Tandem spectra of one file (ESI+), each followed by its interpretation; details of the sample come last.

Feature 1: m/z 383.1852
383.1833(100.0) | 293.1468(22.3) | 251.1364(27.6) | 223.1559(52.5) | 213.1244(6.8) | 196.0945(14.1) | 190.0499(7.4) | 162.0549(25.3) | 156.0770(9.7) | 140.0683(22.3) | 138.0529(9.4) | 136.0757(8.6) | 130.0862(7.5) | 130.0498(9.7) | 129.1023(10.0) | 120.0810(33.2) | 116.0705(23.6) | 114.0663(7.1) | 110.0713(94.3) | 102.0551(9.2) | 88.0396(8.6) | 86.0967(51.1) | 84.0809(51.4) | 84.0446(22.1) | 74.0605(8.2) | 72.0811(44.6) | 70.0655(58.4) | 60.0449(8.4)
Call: Small ions: 130.0498 C5H8NO3+, 120.0810 C8H10N+, 116.0705 C5H10NO2+, 102.0551 C4H8NO2+, 88.0396 C3H6NO2+, 86.0967 C5H12N+, 84.0809 C5H10N+, 84.0446 C4H6NO+, 74.0605 C3H8NO+, 72.0811 C4H10N+, 70.0655 C4H8N+, 60.0449 C2H6NO+. Often a marker: 120.0810 (phenylalanine immonium), 86.0967 (leucine or isoleucine immonium), 84.0809 (lysine or pipecolate immonium); isomers are possible. No confident formula. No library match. Retention time: 1.4 min.

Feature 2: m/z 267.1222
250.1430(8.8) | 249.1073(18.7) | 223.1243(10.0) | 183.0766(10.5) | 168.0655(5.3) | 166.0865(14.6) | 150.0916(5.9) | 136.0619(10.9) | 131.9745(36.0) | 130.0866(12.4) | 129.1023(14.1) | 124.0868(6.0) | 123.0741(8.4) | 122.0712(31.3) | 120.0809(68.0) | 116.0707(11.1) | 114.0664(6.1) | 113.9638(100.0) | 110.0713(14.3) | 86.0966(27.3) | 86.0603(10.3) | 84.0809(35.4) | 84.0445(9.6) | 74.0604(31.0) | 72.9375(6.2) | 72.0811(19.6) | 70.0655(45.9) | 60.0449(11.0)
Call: Small ions: 120.0809 C8H10N+, 116.0707 C5H10NO2+, 86.0966 C5H12N+, 86.0603 C4H8NO+, 84.0809 C5H10N+, 84.0445 C4H6NO+, 74.0604 C3H8NO+, 72.0811 C4H10N+, 70.0655 C4H8N+, 60.0449 C2H6NO+. Often a marker: 120.0809 (phenylalanine immonium), 86.0966 (leucine or isoleucine immonium), 84.0809 (lysine or pipecolate immonium); isomers are possible. No confident formula. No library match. Retention time: 1.4 min.

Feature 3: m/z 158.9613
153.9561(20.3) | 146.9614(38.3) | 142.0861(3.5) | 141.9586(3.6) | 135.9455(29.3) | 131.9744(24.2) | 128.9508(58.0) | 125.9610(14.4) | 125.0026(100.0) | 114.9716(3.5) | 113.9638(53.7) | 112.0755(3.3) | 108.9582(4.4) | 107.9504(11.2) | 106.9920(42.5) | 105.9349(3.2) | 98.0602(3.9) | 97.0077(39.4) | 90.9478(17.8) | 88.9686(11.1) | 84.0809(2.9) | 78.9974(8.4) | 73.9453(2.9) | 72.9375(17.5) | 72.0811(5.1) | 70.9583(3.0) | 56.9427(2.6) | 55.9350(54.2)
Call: Reads as inorganic or metal-containing ion. (p = 0.80). Retention time: 1.4 min.

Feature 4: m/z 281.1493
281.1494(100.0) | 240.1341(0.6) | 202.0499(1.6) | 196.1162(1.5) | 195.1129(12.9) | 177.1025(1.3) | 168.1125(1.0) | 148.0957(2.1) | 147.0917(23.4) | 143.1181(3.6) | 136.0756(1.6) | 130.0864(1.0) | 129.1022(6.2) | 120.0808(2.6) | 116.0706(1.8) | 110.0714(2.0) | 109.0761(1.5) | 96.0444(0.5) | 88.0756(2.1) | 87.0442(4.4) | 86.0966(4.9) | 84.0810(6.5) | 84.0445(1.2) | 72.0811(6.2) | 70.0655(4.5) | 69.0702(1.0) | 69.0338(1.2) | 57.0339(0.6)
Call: Best ion formula, uncertain: C14H21N2O4+. (p = 0.82). Retention time: 1.4 min.
Annotated peaks: 69.0338: C4H5O+; 69.0702: C5H9+; 70.0655: C4H8N+; 72.0811: C4H10N+; 84.0445: C4H6NO+; 84.0810: C5H10N+; 86.0966: C5H12N+; 87.0442: C4H7O2+; 88.0756: C4H10NO+; 109.0761: C6H9N2+; 116.0706: C5H10NO2+; 120.0808: C8H10N+; 129.1022: C6H13N2O+; 130.0864: C6H12NO2+; 136.0756: C8H10NO+; 143.1181: C7H15N2O+; 147.0917: C9H11N2+; 177.1025: C10H13N2O+; 195.1129: C10H15N2O2+ loss of C4H6O2; 281.1494: C14H21N2O4+ precursor

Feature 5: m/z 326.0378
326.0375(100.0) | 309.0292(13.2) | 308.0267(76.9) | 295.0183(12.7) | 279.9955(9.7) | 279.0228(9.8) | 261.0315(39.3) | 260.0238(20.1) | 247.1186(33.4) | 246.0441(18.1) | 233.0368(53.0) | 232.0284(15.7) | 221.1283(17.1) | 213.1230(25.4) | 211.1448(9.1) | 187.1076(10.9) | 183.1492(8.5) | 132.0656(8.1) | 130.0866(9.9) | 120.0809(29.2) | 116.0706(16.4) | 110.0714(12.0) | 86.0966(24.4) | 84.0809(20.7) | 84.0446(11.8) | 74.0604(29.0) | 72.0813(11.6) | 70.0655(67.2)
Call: Best ion formula, uncertain: C11H12N5O3S2+. (p = 0.56). Retention time: 1.4 min.
Chance of each structure for C11H11N5O3S2 [M+H]+: 0.39 Urothion, CSc1c(C(O)CO)sc2nc3nc(N)[nH]c(=O)c3nc12; 0.61 something else
Annotated peaks: 70.0655: C4H8N+; 74.0604: C3H8NO+; 84.0446: C4H6NO+; 110.0714: C5H8N3+; 120.0809: C8H10N+; 232.0284: C9H6N5OS+ loss of C2H6O2S; 246.0441: C10H8N5OS+ loss of CH4O2S; 260.0238: C10H6N5O2S+ loss of CH6OS; 261.0315: C10H7N5O2S+•; 279.0228: C10H9N5OS2+•; 279.9955: C9H6N5O2S2+ loss of C2H6O; 295.0183: C10H9N5O2S2+•; 308.0267: C11H10N5O2S2+ loss of H2O; 326.0375: C11H12N5O3S2+ precursor

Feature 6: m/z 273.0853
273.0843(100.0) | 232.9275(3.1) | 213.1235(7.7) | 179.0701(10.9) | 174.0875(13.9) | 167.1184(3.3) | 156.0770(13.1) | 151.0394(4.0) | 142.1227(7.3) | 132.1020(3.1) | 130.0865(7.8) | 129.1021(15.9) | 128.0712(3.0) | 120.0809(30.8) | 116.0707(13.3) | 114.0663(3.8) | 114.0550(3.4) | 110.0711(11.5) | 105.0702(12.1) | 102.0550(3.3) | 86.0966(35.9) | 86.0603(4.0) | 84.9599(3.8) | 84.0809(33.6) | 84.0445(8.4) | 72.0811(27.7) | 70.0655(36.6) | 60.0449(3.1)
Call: Small ions: 128.0712 C6H10NO2+, 120.0809 C8H10N+, 116.0707 C5H10NO2+, 114.0550 C5H8NO2+, 105.0702 C8H9+, 102.0550 C4H8NO2+, 86.0966 C5H12N+, 86.0603 C4H8NO+, 84.0809 C5H10N+, 84.0445 C4H6NO+, 72.0811 C4H10N+, 70.0655 C4H8N+, 60.0449 C2H6NO+. Often a marker: 120.0809 (phenylalanine immonium), 86.0966 (leucine or isoleucine immonium), 84.0809 (lysine or pipecolate immonium); isomers are possible. Ranked ion formulas (unconfirmed): C14H13N2O4+ 0.09. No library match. Retention time: 1.4 min.

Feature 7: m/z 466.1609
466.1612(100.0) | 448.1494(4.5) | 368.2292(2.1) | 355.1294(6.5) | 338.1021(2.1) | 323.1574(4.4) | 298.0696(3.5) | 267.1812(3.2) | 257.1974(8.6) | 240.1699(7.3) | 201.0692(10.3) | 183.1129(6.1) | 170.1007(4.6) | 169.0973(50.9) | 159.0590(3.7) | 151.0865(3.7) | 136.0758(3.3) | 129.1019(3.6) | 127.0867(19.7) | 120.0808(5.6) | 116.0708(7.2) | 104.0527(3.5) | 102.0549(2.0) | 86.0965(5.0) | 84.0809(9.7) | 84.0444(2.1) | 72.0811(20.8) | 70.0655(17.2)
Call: Small ions: 120.0808 C8H10N+, 116.0708 C5H10NO2+, 86.0965 C5H12N+, 84.0809 C5H10N+, 72.0811 C4H10N+, 70.0655 C4H8N+. Often a marker: 84.0809 (lysine or pipecolate immonium), 70.0655 (proline immonium); isomers are possible. Ranked ion formulas (unconfirmed): C19H29N3NaO7S+ 0.10. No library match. Retention time: 1.4 min.

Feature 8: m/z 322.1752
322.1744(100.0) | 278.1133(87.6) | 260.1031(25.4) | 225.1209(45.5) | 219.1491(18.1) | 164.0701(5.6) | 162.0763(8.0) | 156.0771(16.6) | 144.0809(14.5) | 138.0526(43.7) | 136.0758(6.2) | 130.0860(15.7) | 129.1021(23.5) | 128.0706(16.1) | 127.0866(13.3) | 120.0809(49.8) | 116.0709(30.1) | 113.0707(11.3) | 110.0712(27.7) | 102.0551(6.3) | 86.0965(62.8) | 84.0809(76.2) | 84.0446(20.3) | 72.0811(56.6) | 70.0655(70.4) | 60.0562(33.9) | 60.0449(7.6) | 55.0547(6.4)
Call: C14H25N3NaO4+; most likely C14H25N3O4 as [M+Na]+. No structure assigned. A better scan would help confirm this. (p = 0.81). Retention time: 1.4 min.
Annotated peaks: 55.0547: C4H7+; 60.0449: C2H6NO+; 70.0655: C4H8N+; 72.0811: C4H10N+; 84.0446: C4H6NO+; 84.0809: C5H10N+; 86.0965: C5H12N+; 102.0551: C4H8NO2+; 110.0712: C5H8N3+; 113.0707: C5H9N2O+; 116.0709: C5H10NO2+; 120.0809: C8H10N+; 127.0866: C6H11N2O+; 128.0706: C6H10NO2+; 129.1021: C6H13N2O+; 130.0860: C6H12NO2+; 136.0758: C8H10NO+; 138.0526: C5H9NNaO2+; 144.0809: C10H10N+; 156.0771: C6H10N3O2+; 162.0763: C6H12NO4+; 164.0701: C9H10NO2+; 219.1491: C13H19N2O+; 225.1209: C9H18N2NaO3+ loss of C5H7NO; 322.1744: C14H25N3NaO4+ precursor

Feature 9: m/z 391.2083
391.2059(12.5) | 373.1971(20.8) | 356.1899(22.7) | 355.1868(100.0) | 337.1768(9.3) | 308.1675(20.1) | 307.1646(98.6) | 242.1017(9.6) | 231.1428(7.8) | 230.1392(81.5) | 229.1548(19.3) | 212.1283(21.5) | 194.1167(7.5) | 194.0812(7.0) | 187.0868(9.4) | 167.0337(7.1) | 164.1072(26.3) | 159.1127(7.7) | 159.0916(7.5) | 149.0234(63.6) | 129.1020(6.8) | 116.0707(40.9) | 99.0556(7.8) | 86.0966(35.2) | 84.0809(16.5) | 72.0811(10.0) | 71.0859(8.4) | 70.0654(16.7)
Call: C17H31N2O8+; most likely C17H30N2O8 as [M+H]+. No structure assigned. A better scan would help confirm this. (p = 0.85). Retention time: 1.4 min.
Chance of each structure for C17H30N2O8 [M+H]+: 0.12 CC(C)CC(NCC(=O)C(O)C(O)C(O)CO)C(=O)N1CCCC1C(=O)O (in silico); 0.88 something else
Annotated peaks: 70.0654: C4H8N+; 71.0859: C5H11+; 72.0811: C4H10N+; 84.0809: C5H10N+; 86.0966: C5H12N+; 99.0556: C4H7N2O+; 116.0707: C5H10NO2+; 129.1020: C6H13N2O+; 149.0234: C8H5O3+; 159.0916: C10H11N2+; 159.1127: C7H15N2O2+; 164.1072: C10H14NO+; 167.0337: C8H7O4+; 187.0868: C11H11N2O+; 194.0812: C10H12NO3+; 194.1167: C11H16NO2+; 212.1283: C11H18NO3+; 229.1548: C11H21N2O3+; 230.1392: C11H20NO4+; 242.1017: C11H16NO5+; 307.1646: C16H23N2O4+ loss of CH8O4; 337.1768: C17H25N2O5+ loss of 3 H2O; 355.1868: C17H27N2O6+ loss of 2 H2O; 373.1971: C17H29N2O7+ loss of H2O; 391.2059: C17H31N2O8+ precursor

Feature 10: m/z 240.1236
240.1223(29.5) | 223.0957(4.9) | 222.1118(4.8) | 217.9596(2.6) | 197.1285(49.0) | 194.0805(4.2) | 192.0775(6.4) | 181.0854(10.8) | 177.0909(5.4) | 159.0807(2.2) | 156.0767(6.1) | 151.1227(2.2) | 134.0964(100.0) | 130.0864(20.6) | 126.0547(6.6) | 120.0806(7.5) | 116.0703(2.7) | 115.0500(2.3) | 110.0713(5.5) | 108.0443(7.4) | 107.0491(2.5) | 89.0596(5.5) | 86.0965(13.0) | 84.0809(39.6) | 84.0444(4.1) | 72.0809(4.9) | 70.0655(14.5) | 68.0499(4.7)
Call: Ion formula C12H18NO4+; adduct and structure open. A better scan would help confirm this. (p = 0.92). Retention time: 1.5 min.
Chance of each structure for C12H17NO4 [M+H]+: 0.14 CCc1c(O)c(=O)ccn1CCCCC(=O)O (in silico); 0.86 something else
Annotated peaks: 68.0499: C4H6N+; 70.0655: C4H8N+; 72.0809: C4H10N+; 84.0444: C4H6NO+; 84.0809: C5H10N+; 86.0965: C5H12N+; 89.0596: C4H9O2+; 108.0443: C6H6NO+; 120.0806: C8H10N+; 126.0547: C6H8NO2+; 130.0864: C6H12NO2+; 134.0964: C9H12N+; 177.0909: C11H13O2+ loss of CH5NO2; 181.0854: C10H13O3+ loss of C2H5NO; 194.0805: C10H12NO3+ loss of C2H6O; 222.1118: C12H16NO3+ loss of H2O; 223.0957: C12H15O4+ loss of NH3; 240.1223: C12H18NO4+ precursor

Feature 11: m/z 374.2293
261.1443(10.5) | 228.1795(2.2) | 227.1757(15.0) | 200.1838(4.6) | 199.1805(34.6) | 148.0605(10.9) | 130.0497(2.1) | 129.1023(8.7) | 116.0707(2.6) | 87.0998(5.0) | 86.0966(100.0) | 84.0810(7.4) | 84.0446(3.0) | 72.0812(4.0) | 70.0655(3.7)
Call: Tentatively Ile-Ile-Glu, CCC(C)C(N)C(=O)NC(C(=O)NC(CCC(=O)O)C(=O)O)C(C)CC or a related isomer (C17H31N3O6, [M+H]+). (p = 0.51). Retention time: 1.5 min.
Chance of each structure for C17H31N3O6 [M+H]+: 0.17 Ile-Ile-Glu, CCC(C)C(N)C(=O)NC(C(=O)NC(CCC(=O)O)C(=O)O)C(C)CC; 0.10 Leu-Leu-Glu, CC(C)CC(N)C(=O)NC(CC(C)C)C(=O)NC(CCC(=O)O)C(=O)O; 0.07 Ile-Leu-Glu, CCC(C)C(N)C(=O)NC(CC(C)C)C(=O)NC(CCC(=O)O)C(=O)O; 0.05 Leu-Ile-Glu, CCC(C)C(NC(=O)C(N)CC(C)C)C(=O)NC(CCC(=O)O)C(=O)O; 0.61 something else
Annotated peaks: 72.0812: C4H10N+; 84.0810: C5H10N+; 86.0966: C5H12N+; 129.1023: C6H13N2O+; 148.0605: C5H10NO4+; 199.1805: C11H23N2O+; 227.1757: C12H23N2O2+; 261.1443: C11H21N2O5+

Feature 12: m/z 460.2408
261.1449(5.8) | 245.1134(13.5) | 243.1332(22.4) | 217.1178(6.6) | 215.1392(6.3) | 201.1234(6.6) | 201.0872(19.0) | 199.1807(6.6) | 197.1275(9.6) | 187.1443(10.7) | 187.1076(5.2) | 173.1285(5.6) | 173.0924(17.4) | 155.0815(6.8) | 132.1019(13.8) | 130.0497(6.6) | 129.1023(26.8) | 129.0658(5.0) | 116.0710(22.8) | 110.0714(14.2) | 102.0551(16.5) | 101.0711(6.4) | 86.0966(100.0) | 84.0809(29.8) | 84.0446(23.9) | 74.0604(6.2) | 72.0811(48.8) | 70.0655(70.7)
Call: C19H34N5O8+; most likely C19H33N5O8 as [M+H]+. No structure assigned. A better scan would help confirm this. (p = 0.81). Retention time: 1.5 min.
Annotated peaks: 70.0655: C4H8N+; 72.0811: C4H10N+; 74.0604: C3H8NO+; 84.0446: C4H6NO+; 84.0809: C5H10N+; 86.0966: C5H12N+; 101.0711: C4H9N2O+; 102.0551: C4H8NO2+; 110.0714: C5H8N3+; 116.0710: C5H10NO2+; 129.0658: C5H9N2O2+; 129.1023: C6H13N2O+; 130.0497: C5H8NO3+; 132.1019: C6H14NO2+; 155.0815: C7H11N2O2+; 173.0924: C7H13N2O3+; 173.1285: C8H17N2O2+; 187.1076: C8H15N2O3+; 187.1443: C9H19N2O2+; 197.1275: C10H17N2O2+; 199.1807: C11H23N2O+; 201.0872: C8H13N2O4+; 201.1234: C9H17N2O3+; 215.1392: C10H19N2O3+; 217.1178: C9H17N2O4+; 243.1332: C11H19N2O4+; 245.1134: C10H17N2O5+; 261.1449: C11H21N2O5+

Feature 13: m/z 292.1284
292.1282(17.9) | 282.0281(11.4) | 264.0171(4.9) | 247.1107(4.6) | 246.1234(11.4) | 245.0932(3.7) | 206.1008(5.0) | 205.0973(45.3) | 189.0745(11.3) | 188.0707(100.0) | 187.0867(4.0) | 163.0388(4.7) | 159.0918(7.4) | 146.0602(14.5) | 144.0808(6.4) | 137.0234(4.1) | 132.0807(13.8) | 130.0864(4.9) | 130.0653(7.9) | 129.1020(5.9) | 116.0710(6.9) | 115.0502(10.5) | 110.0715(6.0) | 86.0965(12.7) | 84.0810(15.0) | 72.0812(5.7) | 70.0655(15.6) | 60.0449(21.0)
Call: Likely NC(CO)C(=O)NC(Cc1c[nH]c2ccccc12)C(=O)O or a close isomer (C14H17N3O4, [M+H]+). (p = 0.73). Retention time: 1.5 min.
Chance of each structure for C14H17N3O4 [M+H]+: 0.73 NC(CO)C(=O)NC(Cc1c[nH]c2ccccc12)C(=O)O; 0.27 something else
Annotated peaks: 60.0449: C2H6NO+; 70.0655: C4H8N+; 72.0812: C4H10N+; 84.0810: C5H10N+; 86.0965: C5H12N+; 110.0715: C5H8N3+; 115.0502: C4H7N2O2+; 116.0710: C5H10NO2+; 129.1020: C6H13N2O+; 130.0653: C9H8N+; 130.0864: C6H12NO2+; 132.0807: C9H10N+; 137.0234: C7H5O3+; 144.0808: C10H10N+; 146.0602: C9H8NO+; 159.0918: C10H11N2+; 163.0388: C9H7O3+; 188.0707: C11H10NO2+; 205.0973: C11H13N2O2+ loss of C3H5NO2; 246.1234: C13H16N3O2+ loss of CH2O2; 292.1282: C14H18N3O4+ precursor

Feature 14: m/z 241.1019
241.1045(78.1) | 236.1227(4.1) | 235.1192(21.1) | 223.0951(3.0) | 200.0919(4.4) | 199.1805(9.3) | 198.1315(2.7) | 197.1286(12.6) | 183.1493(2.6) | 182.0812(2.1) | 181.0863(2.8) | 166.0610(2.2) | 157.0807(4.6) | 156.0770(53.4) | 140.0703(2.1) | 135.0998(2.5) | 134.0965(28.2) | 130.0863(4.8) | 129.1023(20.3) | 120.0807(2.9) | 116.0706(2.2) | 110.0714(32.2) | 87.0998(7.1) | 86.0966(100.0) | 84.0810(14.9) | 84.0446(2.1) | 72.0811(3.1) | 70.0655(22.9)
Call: Small ions: 134.0965 C9H12N+, 86.0966 C5H12N+, 84.0810 C5H10N+, 70.0655 C4H8N+. Often a marker: 86.0966 (leucine or isoleucine immonium), 70.0655 (proline immonium); isomers are possible. No confident formula. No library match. Retention time: 1.5 min.

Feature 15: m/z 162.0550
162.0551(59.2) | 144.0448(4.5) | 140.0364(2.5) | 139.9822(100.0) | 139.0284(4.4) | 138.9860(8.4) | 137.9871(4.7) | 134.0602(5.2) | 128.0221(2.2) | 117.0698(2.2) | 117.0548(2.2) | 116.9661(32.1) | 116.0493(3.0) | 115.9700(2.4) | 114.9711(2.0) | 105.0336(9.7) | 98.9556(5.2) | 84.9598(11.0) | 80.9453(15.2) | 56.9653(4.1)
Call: Ion formula C9H8NO2+; adduct and structure open. May be an in-source fragment. Much of the strong signal is not assigned to this ion. Retention time: 1.5 min.

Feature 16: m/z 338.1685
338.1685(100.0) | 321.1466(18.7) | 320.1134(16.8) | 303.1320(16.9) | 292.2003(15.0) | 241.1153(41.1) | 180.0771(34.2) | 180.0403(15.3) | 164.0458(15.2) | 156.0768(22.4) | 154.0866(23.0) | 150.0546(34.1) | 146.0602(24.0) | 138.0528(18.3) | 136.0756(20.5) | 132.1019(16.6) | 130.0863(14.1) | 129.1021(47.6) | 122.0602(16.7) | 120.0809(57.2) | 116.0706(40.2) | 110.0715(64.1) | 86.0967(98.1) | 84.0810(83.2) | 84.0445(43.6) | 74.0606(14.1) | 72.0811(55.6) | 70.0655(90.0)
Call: C16H24N3O5+; most likely C16H23N3O5 as [M+H]+. No structure assigned. A better scan would help confirm this. (p = 0.85). Retention time: 1.5 min.
Chance of each structure for C16H23N3O5 [M+H]+: 0.15 Thr-Ala-Phe, CC(NC(=O)C(N)C(C)O)C(=O)NC(Cc1ccccc1)C(=O)O; 0.09 Ala-Thr-Phe, CC(N)C(=O)NC(C(=O)NC(Cc1ccccc1)C(=O)O)C(C)O; 0.76 something else
Annotated peaks: 70.0655: C4H8N+; 72.0811: C4H10N+; 74.0606: C3H8NO+; 84.0445: C4H6NO+; 84.0810: C5H10N+; 86.0967: C5H12N+; 110.0715: C5H8N3+; 116.0706: C5H10NO2+; 120.0809: C8H10N+; 122.0602: C7H8NO+; 129.1021: C6H13N2O+; 130.0863: C6H12NO2+; 132.1019: C6H14NO2+; 136.0756: C8H10NO+; 146.0602: C9H8NO+; 150.0546: C8H8NO2+; 154.0866: C8H12NO2+; 156.0768: C6H10N3O2+; 164.0458: C7H6N3O2+; 180.0403: C7H6N3O3+; 180.0771: C8H10N3O2+; 303.1320: C16H19N2O4+ loss of H2O + NH3; 321.1466: C16H21N2O5+ loss of NH3; 338.1685: C16H24N3O5+ precursor

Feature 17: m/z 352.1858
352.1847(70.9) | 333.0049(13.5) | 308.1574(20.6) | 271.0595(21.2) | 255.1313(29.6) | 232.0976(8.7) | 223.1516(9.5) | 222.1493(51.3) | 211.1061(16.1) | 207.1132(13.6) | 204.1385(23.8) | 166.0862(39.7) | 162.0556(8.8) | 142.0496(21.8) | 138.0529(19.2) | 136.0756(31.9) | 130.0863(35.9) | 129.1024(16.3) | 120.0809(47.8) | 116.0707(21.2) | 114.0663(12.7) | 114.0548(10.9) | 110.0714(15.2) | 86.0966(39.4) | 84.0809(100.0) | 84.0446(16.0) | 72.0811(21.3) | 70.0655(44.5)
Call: C17H26N3O5+; most likely C17H25N3O5 as [M+H]+. No structure assigned. A better scan would help confirm this. (p = 0.85). Retention time: 1.5 min.
Chance of each structure for C17H25N3O5 [M+H]+: 0.06 Gly-Leu-Tyr, CC(C)CC(NC(=O)CN)C(=O)NC(Cc1ccc(O)cc1)C(=O)O; 0.05 Gly-Ile-Tyr, CCC(C)C(NC(=O)CN)C(=O)NC(Cc1ccc(O)cc1)C(=O)O; 0.05 Ile-Gly-Tyr, CCC(C)C(N)C(=O)NCC(=O)NC(Cc1ccc(O)cc1)C(=O)O; 0.04 Leu-Gly-Tyr, CC(C)CC(N)C(=O)NCC(=O)NC(Cc1ccc(O)cc1)C(=O)O; 0.80 something else
Annotated peaks: 70.0655: C4H8N+; 72.0811: C4H10N+; 84.0446: C4H6NO+; 84.0809: C5H10N+; 86.0966: C5H12N+; 110.0714: C5H8N3+; 114.0548: C5H8NO2+; 114.0663: C4H8N3O+; 116.0707: C5H10NO2+; 120.0809: C8H10N+; 129.1024: C6H13N2O+; 130.0863: C6H12NO2+; 136.0756: C8H10NO+; 142.0496: C6H8NO3+; 162.0556: C9H8NO2+; 166.0862: C9H12NO2+; 204.1385: C13H18NO+; 207.1132: C11H15N2O2+; 222.1493: C13H20NO2+; 232.0976: C13H14NO3+; 352.1847: C17H26N3O5+ precursor

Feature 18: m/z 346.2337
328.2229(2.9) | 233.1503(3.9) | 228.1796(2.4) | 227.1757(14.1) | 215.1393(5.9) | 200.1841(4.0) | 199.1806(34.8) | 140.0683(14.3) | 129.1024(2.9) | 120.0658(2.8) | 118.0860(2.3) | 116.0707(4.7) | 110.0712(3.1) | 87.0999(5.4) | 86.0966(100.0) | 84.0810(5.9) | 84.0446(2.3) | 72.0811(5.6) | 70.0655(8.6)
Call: Tentatively Leu-Leu-Thr, CC(C)CC(N)C(=O)NC(CC(C)C)C(=O)NC(C(=O)O)C(C)O or a related isomer (C16H31N3O5, [M+H]+). (p = 0.51). Retention time: 1.5 min.
Annotated peaks: 70.0655: C4H8N+; 72.0811: C4H10N+; 84.0810: C5H10N+; 86.0966: C5H12N+; 116.0707: C5H10NO2+; 199.1806: C11H23N2O+; 215.1393: C10H19N2O3+; 227.1757: C12H23N2O2+

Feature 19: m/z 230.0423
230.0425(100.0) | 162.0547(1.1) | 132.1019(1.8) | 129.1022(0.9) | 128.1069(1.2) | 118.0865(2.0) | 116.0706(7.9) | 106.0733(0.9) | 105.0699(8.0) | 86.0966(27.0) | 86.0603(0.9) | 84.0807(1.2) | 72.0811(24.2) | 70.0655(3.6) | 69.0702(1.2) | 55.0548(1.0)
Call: Ion formula C10H9NNaO4+; adduct and structure open. This ion alone may not settle the call. Retention time: 1.6 min.

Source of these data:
Organism: Mus musculus
Mass spectrometer: Q Exactive
Preparation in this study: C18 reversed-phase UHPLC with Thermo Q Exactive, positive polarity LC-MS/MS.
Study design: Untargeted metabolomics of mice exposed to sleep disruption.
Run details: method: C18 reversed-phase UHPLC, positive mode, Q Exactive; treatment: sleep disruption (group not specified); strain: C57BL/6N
Data set: ONR MouseStudy
Tags: Sleep disruption
Accession: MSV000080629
